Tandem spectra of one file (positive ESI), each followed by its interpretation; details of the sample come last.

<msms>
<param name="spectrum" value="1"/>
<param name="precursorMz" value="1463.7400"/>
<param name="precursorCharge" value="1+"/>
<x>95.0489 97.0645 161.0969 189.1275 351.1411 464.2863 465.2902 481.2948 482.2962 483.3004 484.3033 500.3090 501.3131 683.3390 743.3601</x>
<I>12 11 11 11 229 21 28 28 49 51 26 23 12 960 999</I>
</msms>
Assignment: Best ion formula, uncertain: C76H112NaO26+. Some main peaks are unassigned, so the spectrum may be mixed. It comes off at 222 s.

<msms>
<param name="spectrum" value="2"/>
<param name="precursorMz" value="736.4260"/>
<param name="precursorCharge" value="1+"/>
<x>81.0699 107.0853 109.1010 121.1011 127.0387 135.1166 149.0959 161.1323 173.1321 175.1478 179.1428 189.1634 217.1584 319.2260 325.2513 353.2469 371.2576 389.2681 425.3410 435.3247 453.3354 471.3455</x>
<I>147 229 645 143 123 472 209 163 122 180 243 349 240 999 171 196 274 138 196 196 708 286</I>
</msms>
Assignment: C39H62NO12+; most likely C39H58O12 as [M+NH4]+. No structure assigned. Confidence 0.87. It comes off at 254 s.
Fragment ions: m/z 81.0699 C6H9+ | m/z 107.0853 C8H11+ | m/z 109.1010 C8H13+ | m/z 121.1011 C9H13+ | m/z 127.0387 C6H7O3+ | m/z 135.1166 C10H15+ | m/z 149.0959 C10H13O+ | m/z 161.1323 C12H17+ | m/z 173.1321 C13H17+ | m/z 175.1478 C13H19+ | m/z 179.1428 C12H19O+ | m/z 189.1634 C14H21+ | m/z 217.1584 C15H21O+ | m/z 319.2260 C20H31O3+ | m/z 325.2513 C23H33O+ | m/z 353.2469 C24H33O2+ | m/z 371.2576 C24H35O3+ | m/z 389.2681 C24H37O4+ | m/z 425.3410 C29H45O2+ | m/z 435.3247 C30H43O2+ | m/z 453.3354 C30H45O3+ | m/z 471.3455 C30H47O4+

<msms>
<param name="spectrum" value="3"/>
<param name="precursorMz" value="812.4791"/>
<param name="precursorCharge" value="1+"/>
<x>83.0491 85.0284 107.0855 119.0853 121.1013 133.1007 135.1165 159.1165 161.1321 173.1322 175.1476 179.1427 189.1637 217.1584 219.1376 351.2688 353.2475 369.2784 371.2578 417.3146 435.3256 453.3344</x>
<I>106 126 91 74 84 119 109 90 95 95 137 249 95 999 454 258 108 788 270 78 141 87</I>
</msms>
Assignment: C42H70NO14+; most likely C42H66O14 as [M+NH4]+. No structure assigned. Confidence 0.78. It comes off at 234 s.
Fragment ions: m/z 83.0491 C5H7O+ | m/z 85.0284 C4H5O2+ | m/z 107.0855 C8H11+ | m/z 119.0853 C9H11+ | m/z 121.1013 C9H13+ | m/z 133.1007 C10H13+ | m/z 135.1165 C10H15+ | m/z 159.1165 C12H15+ | m/z 161.1321 C12H17+ | m/z 173.1322 C13H17+ | m/z 175.1476 C13H19+ | m/z 179.1427 C12H19O+ | m/z 189.1637 C14H21+ | m/z 217.1584 C15H21O+ | m/z 219.1376 C14H19O2+ | m/z 351.2688 C25H35O+ | m/z 353.2475 C24H33O2+ | m/z 369.2784 C25H37O2+ | m/z 371.2578 C24H35O3+ | m/z 417.3146 C30H41O+ | m/z 435.3256 C30H43O2+ | m/z 453.3344 C30H45O3+

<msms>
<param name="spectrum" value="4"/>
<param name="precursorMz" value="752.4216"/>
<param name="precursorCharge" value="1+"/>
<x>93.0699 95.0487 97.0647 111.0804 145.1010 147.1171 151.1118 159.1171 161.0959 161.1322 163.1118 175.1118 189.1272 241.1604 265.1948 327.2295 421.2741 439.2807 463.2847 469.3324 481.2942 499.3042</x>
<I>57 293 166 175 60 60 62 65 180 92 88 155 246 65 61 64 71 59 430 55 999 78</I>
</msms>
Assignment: C39H62NO13+; most likely C39H58O13 as [M+NH4]+. No structure assigned. Class: Steroids and steroid derivatives. Confidence 0.73. It comes off at 237 s.
Fragment ions: m/z 93.0699 C7H9+ | m/z 95.0487 C6H7O+ | m/z 97.0647 C6H9O+ | m/z 111.0804 C7H11O+ | m/z 145.1010 C11H13+ | m/z 147.1171 C11H15+ | m/z 151.1118 C10H15O+ | m/z 159.1171 C12H15+ | m/z 161.0959 C11H13O+ | m/z 161.1322 C12H17+ | m/z 163.1118 C11H15O+ | m/z 175.1118 C12H15O+ | m/z 189.1272 C13H17O+ | m/z 265.1948 C20H25+ | m/z 421.2741 C28H37O3+ | m/z 469.3324 C30H45O4+ | m/z 481.2942 C30H41O5+ | m/z 499.3042 C30H43O6+

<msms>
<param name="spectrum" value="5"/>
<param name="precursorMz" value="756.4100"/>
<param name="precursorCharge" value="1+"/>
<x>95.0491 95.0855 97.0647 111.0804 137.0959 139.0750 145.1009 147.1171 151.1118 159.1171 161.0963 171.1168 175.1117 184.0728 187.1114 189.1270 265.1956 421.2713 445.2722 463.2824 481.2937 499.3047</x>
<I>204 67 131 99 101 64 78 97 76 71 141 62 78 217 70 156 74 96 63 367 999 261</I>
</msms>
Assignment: Small ions: 171.1168 C13H15+, 159.1171 C12H15+, 151.1118 C10H15O+, 147.1171 C11H15+, 145.1009 C11H13+, 137.0959 C9H13O+, 111.0804 C7H11O+, 97.0647 C6H9O+, 95.0855 C7H11+, 95.0491 C6H7O+. Tentative formulas, best first: C45H58NO9+ 0.32. It comes off at 221 s.

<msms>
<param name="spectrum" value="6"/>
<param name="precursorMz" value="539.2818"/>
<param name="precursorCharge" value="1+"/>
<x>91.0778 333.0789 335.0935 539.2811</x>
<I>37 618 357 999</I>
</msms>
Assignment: Best ion formula, uncertain: C26H44NaO10+. Confidence 0.84. It comes off at 254 s.
Fragment ions: m/z 333.0789 C11H18NaO10+ | m/z 335.0935 C11H20NaO10+ | m/z 539.2811 precursor

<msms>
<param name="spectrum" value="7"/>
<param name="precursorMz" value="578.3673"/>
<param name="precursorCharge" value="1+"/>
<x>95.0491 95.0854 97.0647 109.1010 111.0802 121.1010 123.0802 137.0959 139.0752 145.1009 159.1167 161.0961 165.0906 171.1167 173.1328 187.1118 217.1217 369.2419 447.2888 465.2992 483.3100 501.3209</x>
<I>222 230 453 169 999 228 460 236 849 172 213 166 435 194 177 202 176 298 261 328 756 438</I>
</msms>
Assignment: [M+NH4]+ of C32H48O8; probably Cucurbitacin q1, CC(=O)OC(C)(C)C=CC(=O)C(C)(O)C1C(O)CC2(C)C3CC=C4C(CC(O)C(O)C4(C)C)C3(C)C(=O)CC12C or a near isomer. Confidence 0.80. It comes off at 251 s.
Possible structures for C32H48O8 [M+NH4]+ (probability): Cucurbitacin c, CC(=O)OC(C)(C)C=CC(=O)C(C)(O)C1C(O)CC2(C)C3CC=C4C(CCC(O)C4(C)C)C3(CO)C(=O)CC12C: 0.27 | Cucurbitacin q1, CC(=O)OC(C)(C)C=CC(=O)C(C)(O)C1C(O)CC2(C)C3CC=C4C(CC(O)C(O)C4(C)C)C3(C)C(=O)CC12C: 0.25 | CC(=O)OC(C)(C)C=CC(=O)C(C)(O)C1C(O)CC2(C)C3CC=C(C(C)C)C(CC(=O)CO)C3(C)C(=O)CC12C: 0.03 | other: 0.45
Fragment ions: m/z 95.0491 C6H7O+ | m/z 95.0854 C7H11+ | m/z 97.0647 C6H9O+ | m/z 109.1010 C8H13+ | m/z 111.0802 C7H11O+ | m/z 121.1010 C9H13+ | m/z 123.0802 C8H11O+ | m/z 137.0959 C9H13O+ | m/z 139.0752 C8H11O2+ | m/z 145.1009 C11H13+ | m/z 159.1167 C12H15+ | m/z 161.0961 C11H13O+ | m/z 165.0906 C10H13O2+ | m/z 171.1167 C13H15+ | m/z 173.1328 C13H17+ | m/z 187.1118 C13H15O+ | m/z 217.1217 C14H17O2+ | m/z 369.2419 C24H33O3+ | m/z 447.2888 C30H39O3+ | m/z 465.2992 C30H41O4+ | m/z 483.3100 C30H43O5+ (loss of C2H9NO3) | m/z 501.3209 C30H45O6+ (loss of C2H7NO2)

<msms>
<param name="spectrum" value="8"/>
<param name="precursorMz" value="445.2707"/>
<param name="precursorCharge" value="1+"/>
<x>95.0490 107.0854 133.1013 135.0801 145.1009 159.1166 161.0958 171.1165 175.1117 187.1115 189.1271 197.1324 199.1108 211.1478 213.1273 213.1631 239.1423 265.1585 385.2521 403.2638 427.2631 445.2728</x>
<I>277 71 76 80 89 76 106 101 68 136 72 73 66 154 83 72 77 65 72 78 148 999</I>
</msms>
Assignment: Small ions: 171.1165 C13H15+, 159.1166 C12H15+, 145.1009 C11H13+, 133.1013 C10H13+, 107.0854 C8H11+, 95.0490 C6H7O+. Tentative formulas, best first: C22H41N2O5S+ 0.24. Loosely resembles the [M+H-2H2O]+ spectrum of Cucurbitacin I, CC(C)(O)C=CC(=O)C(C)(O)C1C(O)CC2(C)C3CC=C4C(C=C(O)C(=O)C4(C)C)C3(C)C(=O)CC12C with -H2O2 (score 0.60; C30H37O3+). It comes off at 222 s.

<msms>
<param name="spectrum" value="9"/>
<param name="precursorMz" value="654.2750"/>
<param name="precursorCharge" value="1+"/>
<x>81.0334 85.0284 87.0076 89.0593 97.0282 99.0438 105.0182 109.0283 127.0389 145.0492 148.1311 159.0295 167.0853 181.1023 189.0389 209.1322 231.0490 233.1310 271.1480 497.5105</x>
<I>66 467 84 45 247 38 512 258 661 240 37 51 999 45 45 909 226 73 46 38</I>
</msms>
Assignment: Tentative formulas, best first: C31H44NO14+ 0.56. The first would be C31H40O14 as [M+NH4]+. Under C31H44NO14+: fragments: 271.1480 C21H19+, 231.0490 C9H11O7+, 209.1322 C16H17+, 189.0389 C7H9O6+, 167.0853 C13H11+, 159.0295 C6H7O5+, 145.0492 C6H9O4+, 127.0389 C6H7O3+, 109.0283 C6H5O2+, 105.0182 C3H5O4+, 97.0282 C5H5O2+, 89.0593 C4H9O2+, 87.0076 C3H3O3+, 85.0284 C4H5O2+, 81.0334 C5H5O+. It comes off at 220 s.

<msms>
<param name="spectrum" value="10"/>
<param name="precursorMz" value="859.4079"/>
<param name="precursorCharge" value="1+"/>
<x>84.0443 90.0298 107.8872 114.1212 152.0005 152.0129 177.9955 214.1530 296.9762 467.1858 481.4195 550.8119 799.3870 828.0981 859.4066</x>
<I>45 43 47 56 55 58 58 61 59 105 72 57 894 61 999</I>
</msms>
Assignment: Best ion formula, uncertain: C43H64NaO16+. A better scan would help confirm this. Confidence 0.69. It comes off at 229 s.
Fragment ions: m/z 467.1858 C30H27O5+ | m/z 799.3870 C41H60NaO14+ (loss of C2H4O2) | m/z 859.4066 precursor

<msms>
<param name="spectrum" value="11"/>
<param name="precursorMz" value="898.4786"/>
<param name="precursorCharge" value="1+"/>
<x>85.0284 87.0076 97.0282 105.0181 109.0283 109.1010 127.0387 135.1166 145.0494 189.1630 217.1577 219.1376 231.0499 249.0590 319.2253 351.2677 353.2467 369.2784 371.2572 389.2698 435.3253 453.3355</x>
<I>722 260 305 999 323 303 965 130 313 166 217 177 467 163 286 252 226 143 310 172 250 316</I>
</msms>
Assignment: C45H72NO17+; most likely C45H68O17 as [M+NH4]+. No structure assigned. Confidence 0.82. It comes off at 231 s.
Fragment ions: m/z 85.0284 C4H5O2+ | m/z 87.0076 C3H3O3+ | m/z 97.0282 C5H5O2+ | m/z 105.0181 C3H5O4+ | m/z 109.0283 C6H5O2+ | m/z 109.1010 C8H13+ | m/z 127.0387 C6H7O3+ | m/z 135.1166 C10H15+ | m/z 145.0494 C6H9O4+ | m/z 189.1630 C14H21+ | m/z 217.1577 C15H21O+ | m/z 219.1376 C14H19O2+ | m/z 231.0499 C9H11O7+ | m/z 249.0590 C9H13O8+ | m/z 319.2253 C20H31O3+ | m/z 351.2677 C25H35O+ | m/z 353.2467 C24H33O2+ | m/z 369.2784 C25H37O2+ | m/z 371.2572 C24H35O3+ | m/z 389.2698 C24H37O4+ | m/z 435.3253 C30H43O2+ | m/z 453.3355 C30H45O3+

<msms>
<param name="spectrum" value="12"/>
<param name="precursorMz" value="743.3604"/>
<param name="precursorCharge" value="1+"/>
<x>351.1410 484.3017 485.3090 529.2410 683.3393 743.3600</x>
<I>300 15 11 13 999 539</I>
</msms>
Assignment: [M+Na]+ of C38H56O13; probably Cucurbitacin B 2-O-beta-D-glucoside, CC(=O)OC(C)(C)C=CC(=O)C(C)(O)C1C(O)CC2(C)C3CC=C4C(CC(OC5OC(CO)C(O)C(O)C5O)C(=O)C4(C)C)C3(C)C(=O)CC12C or a near isomer. Class: Steroids and steroid derivatives. Confidence 0.87. It comes off at 222 s.
Possible structures for C38H56O13 [M+Na]+ (probability): Cucurbitacin B 2-O-beta-D-glucoside, CC(=O)OC(C)(C)C=CC(=O)C(C)(O)C1C(O)CC2(C)C3CC=C4C(CC(OC5OC(CO)C(O)C(O)C5O)C(=O)C4(C)C)C3(C)C(=O)CC12C: 0.49 | CC(=O)OC(C)(C)C=CC(=O)C(C)(O)C1C(OC2OC(CO)C(O)C(O)C2O)CC2(C)C3CC=C4C(CC(O)C(=O)C4(C)C)C3(C)C(=O)CC12C: 0.05 | CC(=O)OC(C)(C)C=CC(=O)C(C)(O)C1C(O)CC2(C)C3CC=C4C(CC5OC6OC(CO)C(O)C(O)C6OC5(O)C4(C)C)C3(C)C(=O)CC12C: 0.05 | other: 0.41
Fragment ions: m/z 351.1410 C16H24NaO7+ | m/z 683.3393 C36H52NaO11+ (loss of C2H4O2) | m/z 743.3600 precursor

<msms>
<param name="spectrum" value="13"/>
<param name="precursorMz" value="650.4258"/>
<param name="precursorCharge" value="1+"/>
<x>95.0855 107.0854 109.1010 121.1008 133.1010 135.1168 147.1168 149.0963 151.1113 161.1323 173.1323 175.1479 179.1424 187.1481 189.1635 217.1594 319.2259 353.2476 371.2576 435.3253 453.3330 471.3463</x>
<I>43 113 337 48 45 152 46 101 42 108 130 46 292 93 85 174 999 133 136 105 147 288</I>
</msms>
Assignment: C36H60NO9+; most likely C36H56O9 as [M+NH4]+. No structure assigned. Confidence 0.81. It comes off at 245 s.
Possible structures for C36H56O9 [M+NH4]+ (probability): CC(C)=CC1CC(C)(O)C2C(CC3(C)C4CC=C5C(CCC(OC6OC(CO)C(O)C(O)C6O)C5(C)C)C4(C)C(=O)CC23C)O1 (in silico): 0.14 | other: 0.86
Fragment ions: m/z 95.0855 C7H11+ | m/z 107.0854 C8H11+ | m/z 109.1010 C8H13+ | m/z 121.1008 C9H13+ | m/z 133.1010 C10H13+ | m/z 135.1168 C10H15+ | m/z 147.1168 C11H15+ | m/z 149.0963 C10H13O+ | m/z 151.1113 C10H15O+ | m/z 161.1323 C12H17+ | m/z 173.1323 C13H17+ | m/z 175.1479 C13H19+ | m/z 179.1424 C12H19O+ | m/z 187.1481 C14H19+ | m/z 189.1635 C14H21+ | m/z 217.1594 C15H21O+ | m/z 319.2259 C20H31O3+ | m/z 353.2476 C24H33O2+ | m/z 371.2576 C24H35O3+ | m/z 471.3463 C30H47O4+

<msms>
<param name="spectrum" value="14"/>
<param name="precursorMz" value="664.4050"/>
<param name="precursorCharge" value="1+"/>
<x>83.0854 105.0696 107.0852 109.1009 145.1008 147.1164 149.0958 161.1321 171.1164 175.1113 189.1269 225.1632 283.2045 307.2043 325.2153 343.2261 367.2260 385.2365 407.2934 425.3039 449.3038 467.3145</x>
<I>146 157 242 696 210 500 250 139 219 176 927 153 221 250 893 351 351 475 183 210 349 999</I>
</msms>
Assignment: C36H58NO10+; most likely C36H54O10 as [M+NH4]+. No structure assigned. Confidence 0.90. It comes off at 250 s.
Possible structures for C36H54O10 [M+NH4]+ (probability): CC(C)=CC1CC(C)(O)C2C(CC3(C)C4CC=C5C(CC(OC6OC(CO)C(O)C(O)C6O)C(=O)C5(C)C)C4(C)C(=O)CC23C)O1 (in silico): 0.12 | other: 0.88
Fragment ions: m/z 83.0854 C6H11+ | m/z 105.0696 C8H9+ | m/z 107.0852 C8H11+ | m/z 109.1009 C8H13+ | m/z 145.1008 C11H13+ | m/z 147.1164 C11H15+ | m/z 149.0958 C10H13O+ | m/z 161.1321 C12H17+ | m/z 171.1164 C13H15+ | m/z 175.1113 C12H15O+ | m/z 189.1269 C13H17O+ | m/z 225.1632 C17H21+ | m/z 283.2045 C20H27O+ | m/z 307.2043 C22H27O+ | m/z 325.2153 C22H29O2+ | m/z 343.2261 C22H31O3+ | m/z 367.2260 C24H31O3+ | m/z 385.2365 C24H33O4+ | m/z 407.2934 C28H39O2+ | m/z 425.3039 C28H41O3+ | m/z 467.3145 C30H43O4+

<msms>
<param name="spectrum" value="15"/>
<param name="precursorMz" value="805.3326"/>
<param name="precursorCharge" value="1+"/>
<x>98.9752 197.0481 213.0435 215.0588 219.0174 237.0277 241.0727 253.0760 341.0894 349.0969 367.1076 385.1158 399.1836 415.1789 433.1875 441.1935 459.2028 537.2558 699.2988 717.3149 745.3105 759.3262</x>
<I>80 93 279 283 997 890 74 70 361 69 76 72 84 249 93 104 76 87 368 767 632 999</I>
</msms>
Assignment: Precursor loses CH2O2 to 759.3262, C2H4O2 to 745.3105. It comes off at 224 s.

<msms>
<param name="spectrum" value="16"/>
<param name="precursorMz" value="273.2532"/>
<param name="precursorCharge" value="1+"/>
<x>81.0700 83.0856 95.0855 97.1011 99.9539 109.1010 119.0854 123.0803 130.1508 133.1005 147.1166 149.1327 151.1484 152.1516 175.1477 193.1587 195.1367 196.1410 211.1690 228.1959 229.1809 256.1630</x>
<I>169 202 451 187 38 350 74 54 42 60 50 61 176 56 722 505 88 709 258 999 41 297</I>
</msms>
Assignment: Precursor loses C2H7N to 228.1959. Small ions: 109.1010 C8H13+, 97.1011 C7H13+, 83.0856 C6H11+. It comes off at 248 s.

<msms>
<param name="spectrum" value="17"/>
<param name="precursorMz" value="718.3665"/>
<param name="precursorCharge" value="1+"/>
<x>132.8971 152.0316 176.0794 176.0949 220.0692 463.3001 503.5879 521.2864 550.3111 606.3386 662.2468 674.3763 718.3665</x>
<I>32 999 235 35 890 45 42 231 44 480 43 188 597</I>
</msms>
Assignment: Precursor loses CO2 to 674.3763. Tentative formulas, best first: C38H53N3NaO9+ 0.19. It comes off at 213 s.

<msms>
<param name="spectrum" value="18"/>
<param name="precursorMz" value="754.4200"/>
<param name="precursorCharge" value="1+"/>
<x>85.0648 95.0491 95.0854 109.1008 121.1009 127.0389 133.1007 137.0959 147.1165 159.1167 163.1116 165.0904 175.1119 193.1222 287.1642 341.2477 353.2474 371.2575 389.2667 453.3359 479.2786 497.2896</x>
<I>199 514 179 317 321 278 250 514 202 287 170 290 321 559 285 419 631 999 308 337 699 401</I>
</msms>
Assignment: Small ions: 163.1116 C11H15O+, 159.1167 C12H15+, 147.1165 C11H15+, 137.0959 C9H13O+, 133.1007 C10H13+, 127.0389 C6H7O3+, 121.1009 C9H13+, 109.1008 C8H13+, 95.0854 C7H11+, 95.0491 C6H7O+, 85.0648 C5H9O+. It comes off at 213 s.

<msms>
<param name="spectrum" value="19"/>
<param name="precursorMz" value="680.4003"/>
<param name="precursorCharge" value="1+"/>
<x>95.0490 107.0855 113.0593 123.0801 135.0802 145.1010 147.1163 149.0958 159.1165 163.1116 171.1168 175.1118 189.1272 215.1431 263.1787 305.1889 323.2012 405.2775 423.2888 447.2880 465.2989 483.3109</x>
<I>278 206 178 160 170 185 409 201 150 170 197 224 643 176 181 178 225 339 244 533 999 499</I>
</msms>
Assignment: C36H58NO11+; most likely C36H54O11 as [M+NH4]+. No structure assigned. Confidence 0.91. It comes off at 243 s.
Fragment ions: m/z 95.0490 C6H7O+ | m/z 107.0855 C8H11+ | m/z 113.0593 C6H9O2+ | m/z 123.0801 C8H11O+ | m/z 135.0802 C9H11O+ | m/z 145.1010 C11H13+ | m/z 147.1163 C11H15+ | m/z 149.0958 C10H13O+ | m/z 159.1165 C12H15+ | m/z 163.1116 C11H15O+ | m/z 171.1168 C13H15+ | m/z 175.1118 C12H15O+ | m/z 189.1272 C13H17O+ | m/z 215.1431 C15H19O+ | m/z 263.1787 C20H23+ | m/z 305.1889 C22H25O+ | m/z 323.2012 C22H27O2+ | m/z 423.2888 C28H39O3+ | m/z 483.3109 C30H43O5+

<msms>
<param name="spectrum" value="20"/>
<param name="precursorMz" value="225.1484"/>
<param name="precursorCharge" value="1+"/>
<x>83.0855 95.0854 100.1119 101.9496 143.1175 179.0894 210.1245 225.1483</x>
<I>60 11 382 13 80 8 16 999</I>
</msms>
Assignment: Best ion formula, uncertain: C13H21O3+. This spectrum alone may not be enough to confirm it. It comes off at 250 s.

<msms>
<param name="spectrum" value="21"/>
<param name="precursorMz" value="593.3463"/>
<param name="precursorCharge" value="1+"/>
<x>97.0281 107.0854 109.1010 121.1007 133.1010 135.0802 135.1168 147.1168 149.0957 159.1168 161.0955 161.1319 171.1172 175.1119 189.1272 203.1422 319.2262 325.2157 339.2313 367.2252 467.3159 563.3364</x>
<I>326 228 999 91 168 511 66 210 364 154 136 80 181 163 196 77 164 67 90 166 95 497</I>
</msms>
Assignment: Best ion formula, uncertain: C36H49O7+. Another ion of the same compound would help confirm this. Confidence 0.78. It comes off at 235 s.
Fragment ions: m/z 97.0281 C5H5O2+ | m/z 107.0854 C8H11+ | m/z 109.1010 C8H13+ | m/z 121.1007 C9H13+ | m/z 133.1010 C10H13+ | m/z 135.0802 C9H11O+ | m/z 135.1168 C10H15+ | m/z 147.1168 C11H15+ | m/z 149.0957 C10H13O+ | m/z 159.1168 C12H15+ | m/z 161.0955 C11H13O+ | m/z 161.1319 C12H17+ | m/z 171.1172 C13H15+ | m/z 175.1119 C12H15O+ | m/z 189.1272 C13H17O+ | m/z 203.1422 C14H19O+ | m/z 319.2262 C20H31O3+ | m/z 325.2157 C22H29O2+ | m/z 339.2313 C23H31O2+ | m/z 367.2252 C24H31O3+ | m/z 467.3159 C30H43O4+ | m/z 563.3364 C35H47O6+ (loss of CH2O)

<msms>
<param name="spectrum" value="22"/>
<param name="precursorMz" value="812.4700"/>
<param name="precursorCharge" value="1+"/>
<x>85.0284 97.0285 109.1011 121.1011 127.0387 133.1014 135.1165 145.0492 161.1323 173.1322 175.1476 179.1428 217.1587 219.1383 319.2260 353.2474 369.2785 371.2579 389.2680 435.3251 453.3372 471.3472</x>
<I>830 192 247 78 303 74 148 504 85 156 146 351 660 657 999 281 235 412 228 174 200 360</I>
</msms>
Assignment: Small ions: 173.1322 C13H17+, 161.1323 C12H17+, 135.1165 C10H15+, 133.1014 C10H13+, 127.0387 C6H7O3+, 121.1011 C9H13+, 109.1011 C8H13+, 97.0285 C5H5O2+, 85.0284 C4H5O2+. It comes off at 224 s.

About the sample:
Organism: Cucumis melo
Mass spectrometer: Q Exactive
Preparation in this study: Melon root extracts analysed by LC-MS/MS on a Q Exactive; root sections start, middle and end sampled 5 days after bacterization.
Treatment: Bacillus velezensis FZB42
Material: root, start section
Genotype: FZB42 fen mutant
Time: 5 days
Study: bacterized roots
Accession: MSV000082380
